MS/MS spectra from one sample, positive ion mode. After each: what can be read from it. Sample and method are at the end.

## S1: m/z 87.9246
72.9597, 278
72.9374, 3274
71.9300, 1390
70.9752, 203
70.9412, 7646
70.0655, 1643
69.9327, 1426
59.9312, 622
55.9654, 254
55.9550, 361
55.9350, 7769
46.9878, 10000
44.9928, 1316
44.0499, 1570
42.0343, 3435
Reads as inorganic or metal-containing ion.

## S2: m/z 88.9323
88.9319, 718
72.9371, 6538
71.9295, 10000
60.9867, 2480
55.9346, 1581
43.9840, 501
Reads as inorganic or metal-containing ion.

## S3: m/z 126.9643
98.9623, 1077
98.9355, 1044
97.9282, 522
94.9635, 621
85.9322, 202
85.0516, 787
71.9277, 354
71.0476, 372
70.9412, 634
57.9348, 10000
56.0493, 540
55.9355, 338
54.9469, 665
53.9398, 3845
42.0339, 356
Reads as inorganic or metal-containing ion.

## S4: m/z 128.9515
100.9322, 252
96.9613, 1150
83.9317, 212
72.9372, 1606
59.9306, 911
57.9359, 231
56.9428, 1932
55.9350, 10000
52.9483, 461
Reads as inorganic or metal-containing ion.

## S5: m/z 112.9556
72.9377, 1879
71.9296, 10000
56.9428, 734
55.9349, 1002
Reads as inorganic or metal-containing ion.

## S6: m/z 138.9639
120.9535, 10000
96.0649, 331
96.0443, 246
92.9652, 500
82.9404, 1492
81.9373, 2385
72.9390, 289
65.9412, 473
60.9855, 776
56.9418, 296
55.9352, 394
Reads as inorganic or metal-containing ion.

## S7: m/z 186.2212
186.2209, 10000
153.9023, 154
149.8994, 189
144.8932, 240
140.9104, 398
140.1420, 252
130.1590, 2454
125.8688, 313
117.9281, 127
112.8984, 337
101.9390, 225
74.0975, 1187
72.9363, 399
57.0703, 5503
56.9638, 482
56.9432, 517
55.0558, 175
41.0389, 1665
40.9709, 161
Ion formula probably C12H28N+. The call may need more than this one scan.
Assigned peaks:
- 41.0389 C3H5+
- 57.0703 C4H9+
- 130.1590 C8H20N+ (loss of C4H8)
- 186.2209 C12H28N+ precursor

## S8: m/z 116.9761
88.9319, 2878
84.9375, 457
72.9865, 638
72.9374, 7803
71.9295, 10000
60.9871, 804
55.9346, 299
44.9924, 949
Reads as inorganic or metal-containing ion.

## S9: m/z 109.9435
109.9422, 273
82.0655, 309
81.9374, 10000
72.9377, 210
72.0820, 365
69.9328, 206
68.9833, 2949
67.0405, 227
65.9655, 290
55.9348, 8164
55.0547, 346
Reads as inorganic or metal-containing ion.

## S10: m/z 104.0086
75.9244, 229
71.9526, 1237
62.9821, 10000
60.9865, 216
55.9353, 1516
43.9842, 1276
Reads as inorganic or metal-containing ion.

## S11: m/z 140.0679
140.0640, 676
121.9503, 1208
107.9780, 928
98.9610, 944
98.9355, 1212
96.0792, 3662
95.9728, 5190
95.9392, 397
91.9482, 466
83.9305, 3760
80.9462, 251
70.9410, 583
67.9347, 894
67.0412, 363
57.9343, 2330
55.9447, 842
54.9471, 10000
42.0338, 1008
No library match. No formula scored well. Mass differences fit CO2 to 96.0792. Small ions: 42.0338 C2H4N+.

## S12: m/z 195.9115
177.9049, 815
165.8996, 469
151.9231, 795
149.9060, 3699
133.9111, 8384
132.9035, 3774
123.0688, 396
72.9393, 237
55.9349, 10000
Reads as inorganic or metal-containing ion.

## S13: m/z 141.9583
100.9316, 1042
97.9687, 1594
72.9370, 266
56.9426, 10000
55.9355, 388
Reads as inorganic or metal-containing ion.

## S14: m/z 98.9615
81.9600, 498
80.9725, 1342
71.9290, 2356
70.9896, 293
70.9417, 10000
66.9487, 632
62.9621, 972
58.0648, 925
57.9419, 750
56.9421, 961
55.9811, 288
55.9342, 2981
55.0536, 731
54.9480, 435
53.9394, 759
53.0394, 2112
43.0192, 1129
Reads as inorganic or metal-containing ion.

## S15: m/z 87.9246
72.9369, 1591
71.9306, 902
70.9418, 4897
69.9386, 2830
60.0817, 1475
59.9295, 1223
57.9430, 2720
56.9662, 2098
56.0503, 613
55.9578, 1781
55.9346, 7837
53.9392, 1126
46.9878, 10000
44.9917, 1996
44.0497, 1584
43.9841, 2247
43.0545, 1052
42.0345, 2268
Reads as inorganic or metal-containing ion.

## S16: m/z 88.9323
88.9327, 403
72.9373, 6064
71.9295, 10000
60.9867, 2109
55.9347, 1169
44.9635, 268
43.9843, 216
Reads as inorganic or metal-containing ion.

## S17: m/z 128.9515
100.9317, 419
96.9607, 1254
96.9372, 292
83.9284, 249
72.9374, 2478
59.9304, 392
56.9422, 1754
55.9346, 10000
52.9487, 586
Reads as inorganic or metal-containing ion.

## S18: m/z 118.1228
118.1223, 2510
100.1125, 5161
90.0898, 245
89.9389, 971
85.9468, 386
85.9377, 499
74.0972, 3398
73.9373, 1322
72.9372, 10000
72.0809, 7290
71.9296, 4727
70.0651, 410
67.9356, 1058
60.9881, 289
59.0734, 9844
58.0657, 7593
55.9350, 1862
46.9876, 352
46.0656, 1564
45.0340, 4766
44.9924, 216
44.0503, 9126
The ion is C6H16NO+. Class: Organonitrogen compounds.
Assigned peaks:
- 44.0503 C2H6N+ (loss of C4H10O)
- 45.0340 C2H5O+ (loss of C4H11N)
- 46.0656 C2H8N+ (loss of C4H8O)
- 58.0657 C3H8N+ (loss of C3H8O)
- 70.0651 C4H8N+ (loss of C2H8O)
- 72.0809 C4H10N+ (loss of C2H6O)
- 74.0972 C4H12N+ (loss of C2H4O)
- 100.1125 C6H14N+ (loss of H2O)
- 118.1223 C6H16NO+ precursor

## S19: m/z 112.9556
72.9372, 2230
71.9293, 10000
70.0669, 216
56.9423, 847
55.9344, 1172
Reads as inorganic or metal-containing ion.

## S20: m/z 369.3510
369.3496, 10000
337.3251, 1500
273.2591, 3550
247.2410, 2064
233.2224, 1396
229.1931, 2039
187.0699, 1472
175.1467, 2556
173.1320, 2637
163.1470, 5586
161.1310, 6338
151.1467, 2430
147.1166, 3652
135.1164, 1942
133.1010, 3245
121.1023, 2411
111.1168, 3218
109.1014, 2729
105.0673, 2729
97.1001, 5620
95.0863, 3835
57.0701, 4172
The ion is C27H45+.
Assigned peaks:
- 57.0701 C4H9+
- 95.0863 C7H11+
- 97.1001 C7H13+
- 109.1014 C8H13+
- 111.1168 C8H15+
- 133.1010 C10H13+
- 135.1164 C10H15+
- 147.1166 C11H15+
- 163.1470 C12H19+
- 173.1320 C13H17+
- 175.1467 C13H19+
- 229.1931 C17H25+
- 247.2410 C18H31+
- 369.3496 C27H45+ precursor

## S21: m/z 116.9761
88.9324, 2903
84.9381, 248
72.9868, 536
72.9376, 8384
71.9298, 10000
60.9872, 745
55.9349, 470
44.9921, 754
Reads as inorganic or metal-containing ion.

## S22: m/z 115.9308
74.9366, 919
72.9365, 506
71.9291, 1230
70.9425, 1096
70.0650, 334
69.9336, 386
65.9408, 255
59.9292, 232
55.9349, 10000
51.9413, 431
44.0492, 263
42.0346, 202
Reads as inorganic or metal-containing ion.

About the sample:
Species: Homo sapiens
Mass spectrometer: 6545 Q-TOF LC/MS
Dataset: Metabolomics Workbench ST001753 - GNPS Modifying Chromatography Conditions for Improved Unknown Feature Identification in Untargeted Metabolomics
Tags: GNPS
MassIVE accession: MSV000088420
